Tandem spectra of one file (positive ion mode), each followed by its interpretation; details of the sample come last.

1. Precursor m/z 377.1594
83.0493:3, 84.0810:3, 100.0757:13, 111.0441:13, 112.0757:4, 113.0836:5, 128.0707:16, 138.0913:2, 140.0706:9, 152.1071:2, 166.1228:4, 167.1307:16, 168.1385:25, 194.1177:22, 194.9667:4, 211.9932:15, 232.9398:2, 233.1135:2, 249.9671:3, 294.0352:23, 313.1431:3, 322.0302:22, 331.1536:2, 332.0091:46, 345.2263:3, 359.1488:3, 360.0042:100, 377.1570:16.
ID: C20H25O7+; most likely C20H24O7 as [M+H]+. No structure assigned. Some main peaks are unassigned, so the spectrum may be mixed. Retention time: 358 s.

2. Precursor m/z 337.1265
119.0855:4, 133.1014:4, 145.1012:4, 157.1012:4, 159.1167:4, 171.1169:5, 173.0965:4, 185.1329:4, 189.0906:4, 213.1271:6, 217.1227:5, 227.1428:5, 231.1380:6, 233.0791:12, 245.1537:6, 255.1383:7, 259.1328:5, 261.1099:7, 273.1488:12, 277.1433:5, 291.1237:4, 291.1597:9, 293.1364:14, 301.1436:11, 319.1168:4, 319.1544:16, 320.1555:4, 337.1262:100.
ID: Reads as calcium adduct ion (CaC15H25N2O2S+). (p = 0.61). Retention time: 360 s.

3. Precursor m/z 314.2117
186.1272:1, 187.1352:3, 191.1070:1, 199.1520:1, 200.1434:19 [C14H18N+], 205.1227:2, 214.1591:5 [C15H20N+], 215.1671:57 [C15H21N+•], 219.1017:1, 233.1176:2, 251.1279:3, 261.1142:1, 261.1469:1, 279.1230:5, 279.1589:3, 297.1335:3, 297.1700:2, 314.2118:100 [C20H28NO2+ precursor].
ID: C20H28NO2+; most likely C20H27NO2 as [M+H]+. No structure assigned. (p = 0.72). Retention time: 375 s.

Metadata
Source given for the study: environmental samples
Instrument: Q Exactive
Preparation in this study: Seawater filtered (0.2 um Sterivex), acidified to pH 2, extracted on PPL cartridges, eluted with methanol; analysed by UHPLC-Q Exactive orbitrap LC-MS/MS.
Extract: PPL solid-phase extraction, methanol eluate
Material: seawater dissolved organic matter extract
Setting: dark incubation experiment
Title: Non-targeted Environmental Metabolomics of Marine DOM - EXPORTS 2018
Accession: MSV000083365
